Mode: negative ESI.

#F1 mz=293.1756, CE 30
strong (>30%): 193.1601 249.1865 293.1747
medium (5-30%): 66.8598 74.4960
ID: Composition C17H25O4-; not identified further. This scan alone may not settle the call. Observed at 840 s.
Peaks: 293.1747 = C17H25O4- precursor | 249.1865 = C16H25O2- (loss of CO2) | 193.1601 = C13H21O-

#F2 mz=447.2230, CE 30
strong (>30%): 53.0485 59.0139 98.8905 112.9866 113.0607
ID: Tentative composition C21H35O10-. Observed at 840 s.
Peaks: 113.0607 = C6H9O2- | 59.0139 = C2H3O2-

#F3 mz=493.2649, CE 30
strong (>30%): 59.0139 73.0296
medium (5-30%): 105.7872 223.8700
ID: Tentative composition C23H41O11-. This scan alone may not settle the call. The spectrum may be mixed. Observed at 840 s.
Peaks: 73.0296 = C3H5O2- | 59.0139 = C2H3O2-

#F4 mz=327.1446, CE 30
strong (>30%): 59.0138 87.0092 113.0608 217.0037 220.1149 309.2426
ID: Tentative composition C16H23O7-. The spectrum may be mixed. Observed at 840 s.
Peaks: 113.0608 = C6H9O2- | 87.0092 = C3H3O3- | 59.0138 = C2H3O2-

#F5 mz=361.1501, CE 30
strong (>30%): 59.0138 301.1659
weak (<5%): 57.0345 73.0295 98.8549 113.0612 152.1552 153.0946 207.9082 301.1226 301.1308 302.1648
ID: Tentative composition C16H25O9-. Another ion of the same compound would help confirm this. The spectrum may be mixed. Observed at 840 s.
Peaks: 59.0138 = C2H3O2-

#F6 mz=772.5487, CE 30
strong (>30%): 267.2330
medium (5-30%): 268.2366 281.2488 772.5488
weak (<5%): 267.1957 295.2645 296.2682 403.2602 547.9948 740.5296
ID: Likely formula C42H80NO9P ([M-H]-, ion C42H79NO9P-). Observed at 841 s.
Peaks: 772.5488 = C42H79NO9P- precursor | 281.2488 = C18H33O2- | 267.2330 = C17H31O2-

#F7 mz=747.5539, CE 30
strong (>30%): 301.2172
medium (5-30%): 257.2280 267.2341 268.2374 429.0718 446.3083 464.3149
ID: Tentative composition C41H80O9P-. Observed at 841 s.
Peaks: 301.2172 = C20H29O2- | 257.2280 = C19H29-

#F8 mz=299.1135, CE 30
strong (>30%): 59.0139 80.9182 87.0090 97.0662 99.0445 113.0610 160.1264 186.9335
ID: Composition C14H19O7-; not identified further. This scan alone may not settle the call. The spectrum may be mixed. Observed at 841 s.
Peaks: 160.1264 = C12H16-• | 113.0610 = C6H9O2- | 99.0445 = C5H7O2- | 97.0662 = C6H9O- | 87.0090 = C3H3O3- | 59.0139 = C2H3O2-

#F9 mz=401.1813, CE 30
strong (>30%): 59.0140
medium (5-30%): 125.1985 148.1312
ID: Composition C19H29O9-; not identified further. This scan alone may not settle the call. The spectrum may be mixed. Observed at 841 s.
Peaks: 59.0140 = C2H3O2-

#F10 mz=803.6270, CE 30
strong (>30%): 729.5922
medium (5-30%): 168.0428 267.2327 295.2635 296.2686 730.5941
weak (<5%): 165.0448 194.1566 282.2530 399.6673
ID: Likely formula C42H85N2O6P ([M+CH3COO]-, ion C44H88N2O8P-). Observed at 841 s.
Peaks: 729.5922 = C41H82N2O6P- (loss of C3H6O2) | 295.2635 = C19H35O2- | 267.2327 = C17H31O2- | 168.0428 = C4H11NO4P-

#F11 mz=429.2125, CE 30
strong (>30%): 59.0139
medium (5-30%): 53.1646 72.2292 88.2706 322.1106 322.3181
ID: Tentative composition C21H33O9-. This scan alone may not settle the call. Some main peaks are unassigned, so the spectrum may be mixed. The spectrum may be mixed. Observed at 841 s.

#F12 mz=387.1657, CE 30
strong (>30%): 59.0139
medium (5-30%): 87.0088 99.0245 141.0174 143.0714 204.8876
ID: Tentative composition C18H27O9-. The spectrum may be mixed. Observed at 842 s.
Peaks: 143.0714 = C7H11O3- | 87.0088 = C3H3O3- | 59.0139 = C2H3O2-

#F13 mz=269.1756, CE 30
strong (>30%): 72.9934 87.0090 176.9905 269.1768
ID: Tentative composition C15H25O4-. The spectrum may be mixed. Observed at 842 s.
Peaks: 269.1768 = C15H25O4- precursor | 87.0090 = C3H3O3- | 72.9934 = C2HO3-

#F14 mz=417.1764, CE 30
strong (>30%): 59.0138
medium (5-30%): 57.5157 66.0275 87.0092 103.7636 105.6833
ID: Tentative composition C19H29O10-. The spectrum may be mixed. Observed at 842 s.
Peaks: 87.0092 = C3H3O3- | 59.0138 = C2H3O2-

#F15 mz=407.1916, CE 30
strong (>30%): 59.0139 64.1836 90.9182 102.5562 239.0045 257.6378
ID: Tentative composition C18H31O10-. This scan alone may not settle the call. Some main peaks are unassigned, so the spectrum may be mixed. Observed at 843 s.

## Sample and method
Organism: Caenorhabditis elegans
Acquired on: Thermo Orbitrap ID-X Tribrid
Sample: genotype: osm-8(dr170) mutant; medium: NGM plates with OP50, 51 mM NaCl; time: day 1 adult; method: negative mode lipidomics, C18; material: whole worms (day 1 adults); chromatography: Reversed phase; Thermo Accucore Vanquish C18+ UHPLC (100 x 2.1mm, 1.5um)
Project: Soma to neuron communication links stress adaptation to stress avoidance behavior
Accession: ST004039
